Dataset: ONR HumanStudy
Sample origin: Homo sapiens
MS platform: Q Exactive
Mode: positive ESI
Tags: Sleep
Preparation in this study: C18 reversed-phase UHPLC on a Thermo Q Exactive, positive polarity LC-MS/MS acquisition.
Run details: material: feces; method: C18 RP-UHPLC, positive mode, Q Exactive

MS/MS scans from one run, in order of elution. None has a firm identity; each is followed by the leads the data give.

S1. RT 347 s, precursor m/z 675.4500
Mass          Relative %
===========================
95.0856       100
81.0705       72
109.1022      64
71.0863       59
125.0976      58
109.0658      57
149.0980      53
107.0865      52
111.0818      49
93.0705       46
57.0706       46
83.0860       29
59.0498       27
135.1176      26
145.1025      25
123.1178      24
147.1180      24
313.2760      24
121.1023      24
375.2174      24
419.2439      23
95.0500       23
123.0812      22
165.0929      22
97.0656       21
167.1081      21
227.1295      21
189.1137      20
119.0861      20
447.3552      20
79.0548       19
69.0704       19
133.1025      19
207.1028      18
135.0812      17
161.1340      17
Fragments with one fitting formula: 147.1180 C11H15+, 135.1176 C10H15+, 123.1178 C9H15+, 119.0861 C9H11+, 111.0818 C7H11O+, 109.1022 C8H13+, 109.0658 C7H9O+, 107.0865 C8H11+, 97.0656 C6H9O+, 95.0856 C7H11+, 95.0500 C6H7O+, 93.0705 C7H9+, 83.0860 C6H11+, 81.0705 C6H9+, 79.0548 C6H7+, 71.0863 C5H11+, 69.0704 C5H9+, 59.0498 C3H7O+, 57.0706 C4H9+.

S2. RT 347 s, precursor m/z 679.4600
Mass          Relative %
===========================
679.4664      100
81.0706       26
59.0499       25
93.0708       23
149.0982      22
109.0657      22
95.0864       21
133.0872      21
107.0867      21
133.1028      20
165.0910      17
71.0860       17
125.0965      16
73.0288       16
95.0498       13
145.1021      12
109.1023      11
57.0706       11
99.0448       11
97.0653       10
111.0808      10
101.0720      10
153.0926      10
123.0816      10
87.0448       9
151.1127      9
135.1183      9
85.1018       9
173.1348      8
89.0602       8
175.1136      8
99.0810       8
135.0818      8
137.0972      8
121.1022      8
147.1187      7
Fragments with one fitting formula: 151.1127 C10H15O+, 145.1021 C11H13+, 137.0972 C9H13O+, 109.1023 C8H13+, 109.0657 C7H9O+, 107.0867 C8H11+, 101.0720 C4H9N2O+, 99.0448 C5H7O2+, 95.0864 C7H11+, 93.0708 C7H9+, 89.0602 C4H9O2+, 87.0448 C4H7O2+, 85.1018 C6H13+, 81.0706 C6H9+, 73.0288 C3H5O2+, 71.0860 C5H11+, 59.0499 C3H7O+, 57.0706 C4H9+. Often a marker: 89.0602 (polyethylene glycol unit); isomers are possible.

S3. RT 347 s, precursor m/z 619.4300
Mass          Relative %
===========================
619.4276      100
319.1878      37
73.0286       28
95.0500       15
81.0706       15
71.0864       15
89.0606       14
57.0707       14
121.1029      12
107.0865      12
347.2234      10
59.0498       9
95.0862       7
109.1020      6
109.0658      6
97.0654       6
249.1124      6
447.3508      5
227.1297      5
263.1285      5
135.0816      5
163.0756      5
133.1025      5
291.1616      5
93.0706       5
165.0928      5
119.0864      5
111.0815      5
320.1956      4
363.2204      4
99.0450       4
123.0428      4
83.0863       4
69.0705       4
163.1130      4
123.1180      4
Tentative formulas, best first: C35H59N2O7+ (91% of fragment height). Fragments with one fitting formula: 123.1180 C9H15+, 119.0864 C9H11+, 111.0815 C7H11O+, 109.1020 C8H13+, 109.0658 C7H9O+, 107.0865 C8H11+, 99.0450 C5H7O2+, 95.0862 C7H11+, 95.0500 C6H7O+, 93.0706 C7H9+, 89.0606 C4H9O2+, 83.0863 C6H11+, 81.0706 C6H9+, 73.0286 C3H5O2+, 71.0864 C5H11+, 69.0705 C5H9+, 59.0498 C3H7O+, 57.0707 C4H9+. Often a marker: 89.0606 (polyethylene glycol unit); isomers are possible.

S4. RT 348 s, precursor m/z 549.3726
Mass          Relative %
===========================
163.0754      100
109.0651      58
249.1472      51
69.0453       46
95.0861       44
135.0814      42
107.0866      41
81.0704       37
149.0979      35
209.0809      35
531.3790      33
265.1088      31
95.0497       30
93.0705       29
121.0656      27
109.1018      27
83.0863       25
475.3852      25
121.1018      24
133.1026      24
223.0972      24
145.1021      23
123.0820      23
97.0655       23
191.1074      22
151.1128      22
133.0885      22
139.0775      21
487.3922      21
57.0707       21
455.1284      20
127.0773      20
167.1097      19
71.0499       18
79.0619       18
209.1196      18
Best ion formula, uncertain: C30H54NaO7+. Another ion of the same compound would help confirm this.
Peaks: 265.1088 C14H17O5+; 223.0972 C12H15O4+; 209.0809 C11H13O4+; 191.1074 C12H15O2+; 163.0754 C10H11O2+; 151.1128 C10H15O+; 145.1021 C11H13+; 121.0656 C8H9O+; 109.1018 C8H13+; 109.0651 C7H9O+; 107.0866 C8H11+; 97.0655 C6H9O+; 95.0861 C7H11+; 95.0497 C6H7O+; 93.0705 C7H9+; 83.0863 C6H11+; 81.0704 C6H9+; 71.0499 C4H7O+; 57.0707 C4H9+

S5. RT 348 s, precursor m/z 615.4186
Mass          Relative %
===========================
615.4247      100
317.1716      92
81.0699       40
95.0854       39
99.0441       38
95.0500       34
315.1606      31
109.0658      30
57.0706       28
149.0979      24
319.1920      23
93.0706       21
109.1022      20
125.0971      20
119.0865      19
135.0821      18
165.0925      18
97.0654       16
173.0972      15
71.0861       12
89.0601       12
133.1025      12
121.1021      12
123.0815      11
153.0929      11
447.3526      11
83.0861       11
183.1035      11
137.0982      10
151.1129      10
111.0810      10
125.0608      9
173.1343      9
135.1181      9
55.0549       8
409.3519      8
Best ion formula, uncertain: C35H60NaO7+. A better scan would help confirm this.
Peaks: 615.4247 C35H60NaO7+ (precursor); 319.1920 C19H27O4+; 317.1716 C17H26NaO4+; 315.1606 C19H23O4+; 173.0972 C12H13O+; 151.1129 C10H15O+; 135.1181 C10H15+; 125.0608 C7H9O2+; 119.0865 C9H11+; 111.0810 C7H11O+; 109.1022 C8H13+; 109.0658 C7H9O+; 99.0441 C5H7O2+; 97.0654 C6H9O+; 95.0854 C7H11+; 95.0500 C6H7O+; 93.0706 C7H9+; 83.0861 C6H11+; 81.0699 C6H9+; 71.0861 C5H11+; 57.0706 C4H9+; 55.0549 C4H7+

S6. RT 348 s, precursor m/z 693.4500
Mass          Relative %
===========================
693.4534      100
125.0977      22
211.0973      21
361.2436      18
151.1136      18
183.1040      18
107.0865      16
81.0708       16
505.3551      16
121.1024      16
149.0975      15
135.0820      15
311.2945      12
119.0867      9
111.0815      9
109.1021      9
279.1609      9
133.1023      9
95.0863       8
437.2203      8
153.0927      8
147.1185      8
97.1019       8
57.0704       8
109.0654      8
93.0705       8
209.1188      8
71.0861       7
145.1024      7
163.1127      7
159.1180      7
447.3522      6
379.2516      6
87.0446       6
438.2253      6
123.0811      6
Best ion formula, uncertain: C37H66NaO10+. A better scan would help confirm this.
Peaks: 693.4534 C37H66NaO10+ (precursor); 505.3551 C30H49O6+; 311.2945 C20H39O2+; 279.1609 C16H23O4+; 211.0973 C11H15O4+; 209.1188 C12H17O3+; 163.1127 C11H15O+; 159.1180 C12H15+; 145.1024 C11H13+; 119.0867 C9H11+; 111.0815 C7H11O+; 109.1021 C8H13+; 109.0654 C7H9O+; 107.0865 C8H11+; 97.1019 C7H13+; 95.0863 C7H11+; 93.0705 C7H9+; 87.0446 C4H7O2+; 81.0708 C6H9+; 71.0861 C5H11+; 57.0704 C4H9+

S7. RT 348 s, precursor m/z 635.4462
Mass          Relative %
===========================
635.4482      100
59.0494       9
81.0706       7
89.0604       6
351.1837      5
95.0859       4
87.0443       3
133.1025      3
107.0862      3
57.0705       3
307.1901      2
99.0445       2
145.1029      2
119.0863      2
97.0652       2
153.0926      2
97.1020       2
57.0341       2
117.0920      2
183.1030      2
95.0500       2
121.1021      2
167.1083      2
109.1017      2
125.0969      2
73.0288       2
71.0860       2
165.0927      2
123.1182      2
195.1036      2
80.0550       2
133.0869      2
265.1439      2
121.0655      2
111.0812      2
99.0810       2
Fragments with one fitting formula: 121.0655 C8H9O+, 119.0863 C9H11+, 117.0920 C6H13O2+, 111.0812 C7H11O+, 109.1017 C8H13+, 107.0862 C8H11+, 97.1020 C7H13+, 95.0859 C7H11+, 95.0500 C6H7O+, 89.0604 C4H9O2+, 87.0443 C4H7O2+, 81.0706 C6H9+, 73.0288 C3H5O2+, 71.0860 C5H11+, 59.0494 C3H7O+, 57.0705 C4H9+, 57.0341 C3H5O+. Often a marker: 89.0604 (polyethylene glycol unit); isomers are possible.

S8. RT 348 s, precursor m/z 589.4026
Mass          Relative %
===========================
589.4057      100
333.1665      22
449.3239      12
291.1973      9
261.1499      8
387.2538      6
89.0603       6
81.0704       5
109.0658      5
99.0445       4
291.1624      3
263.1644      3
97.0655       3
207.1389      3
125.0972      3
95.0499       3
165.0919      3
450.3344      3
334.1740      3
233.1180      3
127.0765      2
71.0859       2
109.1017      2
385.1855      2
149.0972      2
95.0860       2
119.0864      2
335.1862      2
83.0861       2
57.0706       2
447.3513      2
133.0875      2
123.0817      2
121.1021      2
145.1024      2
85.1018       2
Best ion formula, uncertain: C33H58NaO7+. A better scan would help confirm this.
Peaks: 589.4057 C33H58NaO7+ (precursor); 387.2538 C22H36NaO4+; 335.1862 C19H27O5+; 333.1665 C17H26NaO5+; 291.1973 C18H27O3+; 263.1644 C16H23O3+; 261.1499 C16H21O3+; 233.1180 C14H17O3+; 207.1389 C13H19O2+; 165.0919 C10H13O2+; 145.1024 C11H13+; 127.0765 C7H11O2+; 119.0864 C9H11+; 109.1017 C8H13+; 109.0658 C7H9O+; 99.0445 C5H7O2+; 97.0655 C6H9O+; 95.0860 C7H11+; 95.0499 C6H7O+; 85.1018 C6H13+; 83.0861 C6H11+; 81.0704 C6H9+; 71.0859 C5H11+; 57.0706 C4H9+

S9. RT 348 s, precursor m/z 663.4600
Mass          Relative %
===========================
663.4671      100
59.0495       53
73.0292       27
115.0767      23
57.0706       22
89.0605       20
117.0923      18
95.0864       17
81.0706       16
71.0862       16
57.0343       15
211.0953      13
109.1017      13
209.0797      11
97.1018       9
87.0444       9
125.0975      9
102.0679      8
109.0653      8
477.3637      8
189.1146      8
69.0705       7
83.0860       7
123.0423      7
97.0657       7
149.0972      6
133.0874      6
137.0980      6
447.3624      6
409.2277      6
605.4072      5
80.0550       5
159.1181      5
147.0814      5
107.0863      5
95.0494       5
Fragments with one fitting formula: 117.0923 C6H13O2+, 109.1017 C8H13+, 107.0863 C8H11+, 97.1018 C7H13+, 97.0657 C6H9O+, 95.0864 C7H11+, 89.0605 C4H9O2+, 87.0444 C4H7O2+, 83.0860 C6H11+, 81.0706 C6H9+, 73.0292 C3H5O2+, 71.0862 C5H11+, 69.0705 C5H9+, 59.0495 C3H7O+, 57.0706 C4H9+, 57.0343 C3H5O+. Often a marker: 89.0605 (polyethylene glycol unit); isomers are possible.

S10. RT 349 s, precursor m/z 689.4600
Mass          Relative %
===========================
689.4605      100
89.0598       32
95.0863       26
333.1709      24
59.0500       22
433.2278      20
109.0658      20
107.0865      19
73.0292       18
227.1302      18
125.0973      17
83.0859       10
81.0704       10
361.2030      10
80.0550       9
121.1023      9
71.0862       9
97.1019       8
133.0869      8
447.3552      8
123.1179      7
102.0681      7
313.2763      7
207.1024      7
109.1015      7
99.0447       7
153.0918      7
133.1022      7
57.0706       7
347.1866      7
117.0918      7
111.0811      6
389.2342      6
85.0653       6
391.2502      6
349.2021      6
Fragments with one fitting formula: 123.1179 C9H15+, 117.0918 C6H13O2+, 109.1015 C8H13+, 109.0658 C7H9O+, 107.0865 C8H11+, 97.1019 C7H13+, 95.0863 C7H11+, 89.0598 C4H9O2+, 83.0859 C6H11+, 81.0704 C6H9+, 73.0292 C3H5O2+, 71.0862 C5H11+, 59.0500 C3H7O+, 57.0706 C4H9+. Often a marker: 89.0598 (polyethylene glycol unit); isomers are possible.

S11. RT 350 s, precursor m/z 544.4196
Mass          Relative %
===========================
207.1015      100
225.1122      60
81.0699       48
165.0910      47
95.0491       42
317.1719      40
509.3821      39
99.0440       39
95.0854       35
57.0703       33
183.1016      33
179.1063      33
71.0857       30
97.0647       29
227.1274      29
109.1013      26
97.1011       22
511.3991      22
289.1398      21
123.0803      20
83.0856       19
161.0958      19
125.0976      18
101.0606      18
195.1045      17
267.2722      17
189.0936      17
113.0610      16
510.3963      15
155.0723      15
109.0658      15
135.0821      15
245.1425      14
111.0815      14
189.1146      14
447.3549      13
Ion C30H58NO7+, likely [M+NH4]+ of C30H54O7; structure open.
Peaks: 509.3821 C30H53O6+; 227.1274 C12H19O4+; 225.1122 C12H17O4+; 207.1015 C12H15O3+; 183.1016 C10H15O3+; 179.1063 C11H15O2+; 165.0910 C10H13O2+; 161.0958 C11H13O+; 113.0610 C6H9O2+; 111.0815 C7H11O+; 109.1013 C8H13+; 109.0658 C7H9O+; 101.0606 C5H9O2+; 99.0440 C5H7O2+; 97.1011 C7H13+; 97.0647 C6H9O+; 95.0854 C7H11+; 95.0491 C6H7O+; 83.0856 C6H11+; 81.0699 C6H9+; 71.0857 C5H11+; 57.0703 C4H9+

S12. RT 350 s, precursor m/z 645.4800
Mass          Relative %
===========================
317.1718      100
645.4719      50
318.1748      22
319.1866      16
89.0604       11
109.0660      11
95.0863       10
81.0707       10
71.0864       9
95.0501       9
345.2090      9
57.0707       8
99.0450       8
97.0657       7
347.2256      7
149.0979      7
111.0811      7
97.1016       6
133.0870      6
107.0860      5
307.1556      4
Fragments with one fitting formula: 109.0660 C7H9O+, 107.0860 C8H11+, 99.0450 C5H7O2+, 97.1016 C7H13+, 97.0657 C6H9O+, 95.0863 C7H11+, 95.0501 C6H7O+, 89.0604 C4H9O2+, 81.0707 C6H9+, 71.0864 C5H11+, 57.0707 C4H9+.

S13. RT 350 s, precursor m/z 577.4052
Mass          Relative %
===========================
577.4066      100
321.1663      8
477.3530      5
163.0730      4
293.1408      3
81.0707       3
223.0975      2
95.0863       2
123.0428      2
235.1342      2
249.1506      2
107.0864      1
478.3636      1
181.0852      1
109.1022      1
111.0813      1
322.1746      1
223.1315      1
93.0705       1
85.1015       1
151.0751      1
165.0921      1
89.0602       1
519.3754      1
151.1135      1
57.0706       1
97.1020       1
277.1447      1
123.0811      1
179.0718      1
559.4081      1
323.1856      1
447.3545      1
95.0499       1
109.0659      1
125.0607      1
Ion C32H58NaO7+, likely [M+Na]+ of C32H58O7; structure open.
Peaks: 577.4066 C32H58NaO7+ (precursor); 477.3530 C27H50NaO5+; 323.1856 C18H27O5+; 321.1663 C16H26NaO5+; 277.1447 C16H21O4+; 249.1506 C15H21O3+; 235.1342 C14H19O3+; 223.0975 C12H15O4+; 181.0852 C10H13O3+; 165.0921 C10H13O2+; 163.0730 C8H12NaO2+; 151.0751 C9H11O2+; 125.0607 C7H9O2+; 111.0813 C7H11O+; 109.1022 C8H13+; 109.0659 C7H9O+; 107.0864 C8H11+; 97.1020 C7H13+; 95.0863 C7H11+; 95.0499 C6H7O+; 93.0705 C7H9+; 85.1015 C6H13+; 81.0707 C6H9+; 57.0706 C4H9+

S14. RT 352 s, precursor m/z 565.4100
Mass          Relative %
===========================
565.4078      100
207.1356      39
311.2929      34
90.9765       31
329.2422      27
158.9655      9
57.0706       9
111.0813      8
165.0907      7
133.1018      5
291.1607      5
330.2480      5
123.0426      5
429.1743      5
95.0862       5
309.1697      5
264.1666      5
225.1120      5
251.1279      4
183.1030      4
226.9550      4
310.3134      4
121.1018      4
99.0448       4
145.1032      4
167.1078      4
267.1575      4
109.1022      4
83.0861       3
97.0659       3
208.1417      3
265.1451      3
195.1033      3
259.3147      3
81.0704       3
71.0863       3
Fragments with one fitting formula: 111.0813 C7H11O+, 109.1022 C8H13+, 99.0448 C5H7O2+, 97.0659 C6H9O+, 95.0862 C7H11+, 83.0861 C6H11+, 81.0704 C6H9+, 71.0863 C5H11+, 57.0706 C4H9+.

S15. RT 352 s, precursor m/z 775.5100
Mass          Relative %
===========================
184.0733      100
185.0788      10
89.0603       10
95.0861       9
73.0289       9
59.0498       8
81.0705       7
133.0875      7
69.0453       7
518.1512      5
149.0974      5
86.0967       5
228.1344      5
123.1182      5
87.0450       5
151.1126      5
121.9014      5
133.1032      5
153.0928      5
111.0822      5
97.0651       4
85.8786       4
Fragments with one fitting formula: 151.1126 C10H15O+, 123.1182 C9H15+, 95.0861 C7H11+, 89.0603 C4H9O2+, 87.0450 C4H7O2+, 86.0967 C5H12N+, 81.0705 C6H9+, 73.0289 C3H5O2+, 69.0453 C3H5N2+, 59.0498 C3H7O+.

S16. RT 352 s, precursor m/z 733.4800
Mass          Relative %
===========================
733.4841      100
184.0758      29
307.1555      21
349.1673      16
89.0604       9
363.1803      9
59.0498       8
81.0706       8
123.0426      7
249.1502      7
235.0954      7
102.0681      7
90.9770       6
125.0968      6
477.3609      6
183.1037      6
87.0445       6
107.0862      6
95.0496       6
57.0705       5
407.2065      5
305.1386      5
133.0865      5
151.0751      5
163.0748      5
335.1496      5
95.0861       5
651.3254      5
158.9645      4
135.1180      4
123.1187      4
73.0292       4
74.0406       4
Fragments with one fitting formula: 135.1180 C10H15+, 107.0862 C8H11+, 95.0861 C7H11+, 89.0604 C4H9O2+, 87.0445 C4H7O2+, 81.0706 C6H9+, 73.0292 C3H5O2+, 59.0498 C3H7O+, 57.0705 C4H9+. Often a marker: 89.0604 (polyethylene glycol unit); isomers are possible.
